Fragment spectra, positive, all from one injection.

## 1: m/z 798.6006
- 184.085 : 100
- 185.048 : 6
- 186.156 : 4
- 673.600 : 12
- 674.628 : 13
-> Ion formula probably C45H85NO8P+. A better scan would help confirm this. Estimated probability 0.78. It comes off at 1217 s.

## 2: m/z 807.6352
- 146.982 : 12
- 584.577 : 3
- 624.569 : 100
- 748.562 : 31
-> Tentatively the lipid SM 40:2;O2 (C45H89N2O6P, [M+Na]+). Estimated probability 0.51. It comes off at 1349 s.
Peak assignments: 146.982: C2H5NaO4P+; 748.562: C42H80NNaO6P+

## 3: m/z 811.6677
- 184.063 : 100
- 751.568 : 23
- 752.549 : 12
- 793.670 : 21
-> Tentatively the lipid SM 42:3;O2 (C47H91N2O6P, [M+H]+). This ion alone may not settle the call. Estimated probability 0.55. It comes off at 1334 s.
Peak assignments: 184.063: C11H8N2O+•

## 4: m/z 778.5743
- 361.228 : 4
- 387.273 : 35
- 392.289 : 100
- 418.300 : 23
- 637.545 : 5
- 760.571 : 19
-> Ion formula probably C45H81NO7P+. It comes off at 1324 s.

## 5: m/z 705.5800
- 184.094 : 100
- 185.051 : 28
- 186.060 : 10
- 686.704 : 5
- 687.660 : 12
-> Ion formula probably C40H82O7P+. A better scan would help confirm this. Some main peaks are unassigned, so the spectrum may be mixed. It comes off at 1110 s.

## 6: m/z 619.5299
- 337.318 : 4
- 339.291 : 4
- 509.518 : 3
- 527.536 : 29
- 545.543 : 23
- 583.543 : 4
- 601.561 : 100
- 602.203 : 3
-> Likely inorganic or metal-containing ion. Estimated probability 0.80. It comes off at 1356 s.

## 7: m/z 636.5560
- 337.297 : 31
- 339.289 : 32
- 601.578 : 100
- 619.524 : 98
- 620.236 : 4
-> Likely inorganic or metal-containing ion. Estimated probability 0.80. It comes off at 1360 s.

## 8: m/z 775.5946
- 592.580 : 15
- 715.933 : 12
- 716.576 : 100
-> Ion formula probably C42H84N2O8P+. A better scan would help confirm this. It comes off at 1173 s.

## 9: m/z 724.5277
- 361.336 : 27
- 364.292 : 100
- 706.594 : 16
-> Ion formula probably C41H75NO7P+. A better scan would help confirm this. It comes off at 1225 s.

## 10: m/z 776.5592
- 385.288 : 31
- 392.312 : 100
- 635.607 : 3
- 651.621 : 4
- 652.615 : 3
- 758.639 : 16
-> Composition C45H79NO7P+; not identified further. A better scan would help confirm this. It comes off at 1296 s.

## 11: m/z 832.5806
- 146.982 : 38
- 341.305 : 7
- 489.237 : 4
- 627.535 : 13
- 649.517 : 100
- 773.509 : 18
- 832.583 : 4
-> Tentatively the lipid PC 38:4 (C46H84NO8P, [M+Na]+). Estimated probability 0.50. It comes off at 1247 s.
Peak assignments: 146.982: C2H5NaO4P+; 341.305: C21H41O3+; 489.237: C25H39NaO6P+; 773.509: C43H75NaO8P+; 832.583: C46H84NNaO8P+ precursor

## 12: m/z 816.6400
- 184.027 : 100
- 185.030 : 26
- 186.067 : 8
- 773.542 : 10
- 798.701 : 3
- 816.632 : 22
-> Ion formula probably C46H89NO8P+. The selected precursor is its M+2 isotope peak. It comes off at 1349 s.

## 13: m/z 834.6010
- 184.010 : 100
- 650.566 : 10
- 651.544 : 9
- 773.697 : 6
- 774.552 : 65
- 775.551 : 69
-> Composition C48H85NO8P+; not identified further. A better scan would help confirm this. It comes off at 1205 s.

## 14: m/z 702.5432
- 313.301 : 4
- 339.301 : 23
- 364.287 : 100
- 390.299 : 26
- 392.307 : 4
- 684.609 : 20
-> Ion formula probably C39H77NO7P+. A better scan would help confirm this. It comes off at 1312 s.

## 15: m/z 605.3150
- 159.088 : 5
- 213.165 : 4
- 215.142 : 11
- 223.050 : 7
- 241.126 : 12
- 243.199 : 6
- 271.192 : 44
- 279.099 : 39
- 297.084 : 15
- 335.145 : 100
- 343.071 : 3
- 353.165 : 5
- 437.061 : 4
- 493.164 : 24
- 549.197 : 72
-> Composition C33H51O6P2+; not identified further. A better scan would help confirm this. Some main peaks are unassigned, so the spectrum may be mixed. It comes off at 1227 s.

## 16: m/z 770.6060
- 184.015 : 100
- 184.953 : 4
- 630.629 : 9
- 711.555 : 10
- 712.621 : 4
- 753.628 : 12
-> Ion formula probably C44H85NO7P+. Likely class: Glycerophospholipids. Estimated probability 0.79. It comes off at 1303 s.
Peak assignments: 184.015: C7H7NO3P+; 711.555: C41H78NO6P+•

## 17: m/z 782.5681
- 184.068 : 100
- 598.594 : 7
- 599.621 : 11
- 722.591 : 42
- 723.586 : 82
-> Ion formula probably C44H81NO8P+. Some main peaks are unassigned, so the spectrum may be mixed. It comes off at 1145 s.

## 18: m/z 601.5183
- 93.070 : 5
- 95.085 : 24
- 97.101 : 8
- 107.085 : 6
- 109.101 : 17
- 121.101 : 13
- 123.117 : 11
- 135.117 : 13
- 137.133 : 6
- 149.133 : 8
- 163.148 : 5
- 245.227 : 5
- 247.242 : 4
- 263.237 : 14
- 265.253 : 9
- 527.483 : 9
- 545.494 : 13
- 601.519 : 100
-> Ion formula probably C39H69O4+. Estimated probability 0.85. It comes off at 1354 s.
Peak assignments: 93.070: C7H9+; 95.085: C7H11+; 97.101: C7H13+; 107.085: C8H11+; 109.101: C8H13+; 121.101: C9H13+; 123.117: C9H15+; 135.117: C10H15+; 137.133: C10H17+; 149.133: C11H17+; 163.148: C12H19+; 245.227: C18H29+; 247.242: C18H31+; 263.237: C18H31O+; 265.253: C18H33O+; 527.483: C36H63O2+; 545.494: C36H65O3+; 601.519: C39H69O4+ precursor

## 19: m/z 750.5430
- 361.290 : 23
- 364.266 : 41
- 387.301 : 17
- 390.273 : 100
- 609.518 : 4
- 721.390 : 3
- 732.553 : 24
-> Ion formula probably C43H77NO7P+. It comes off at 1227 s.

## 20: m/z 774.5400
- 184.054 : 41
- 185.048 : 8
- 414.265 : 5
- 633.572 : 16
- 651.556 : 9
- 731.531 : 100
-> Ion formula probably C43H78NNaO7P+. A better scan would help confirm this. It comes off at 1321 s.

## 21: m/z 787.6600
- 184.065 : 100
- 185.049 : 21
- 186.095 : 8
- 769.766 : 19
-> Tentatively the lipid SM 40:2;O2 (C45H89N2O6P, [M+H]+). The selected precursor is its M+2 isotope peak. Estimated probability 0.63. It comes off at 1338 s.

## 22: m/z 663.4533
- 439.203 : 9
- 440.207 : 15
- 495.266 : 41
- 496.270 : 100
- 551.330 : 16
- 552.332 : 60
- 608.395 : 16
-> [M+H]+ of C42H63O4P, probably Tris(2,4-di-tert-butylphenyl)phosphate, CC(C)(C)c1ccc(OP(=O)(Oc2ccc(C(C)(C)C)cc2C(C)(C)C)Oc2ccc(C(C)(C)C)cc2C(C)(C)C)c(C(C)(C)C)c1. It comes off at 1275 s.

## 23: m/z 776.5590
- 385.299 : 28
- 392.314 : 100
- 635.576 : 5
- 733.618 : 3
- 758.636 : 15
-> Composition C45H79NO7P+; not identified further. A better scan would help confirm this. It comes off at 1304 s.

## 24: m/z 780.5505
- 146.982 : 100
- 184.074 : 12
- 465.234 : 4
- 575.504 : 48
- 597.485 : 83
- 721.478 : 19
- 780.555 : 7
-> Likely formula C42H80NO8P ([M+Na]+, ion C42H80NNaO8P+). Likely class: Glycerophospholipids. Estimated probability 0.83. It comes off at 1153 s.
Peak assignments: 146.982: C2H5NaO4P+; 575.504: C37H67O4+; 721.478: C39H71NaO8P+; 780.555: C42H80NNaO8P+ precursor

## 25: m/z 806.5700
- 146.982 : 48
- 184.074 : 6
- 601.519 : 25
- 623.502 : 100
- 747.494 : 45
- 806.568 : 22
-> Likely the lipid PC 36:3 (C44H82NO8P, [M+Na]+). Estimated probability 0.84. It comes off at 1187 s.
Peak assignments: 146.982: C2H5NaO4P+; 747.494: C41H73NaO8P+; 806.568: C44H82NNaO8P+ precursor

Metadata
Mass spectrometer: LTQ Velos ETD
Method: LC-MS/MS lipidomics, positive mode
Run type: pooled QC
Title: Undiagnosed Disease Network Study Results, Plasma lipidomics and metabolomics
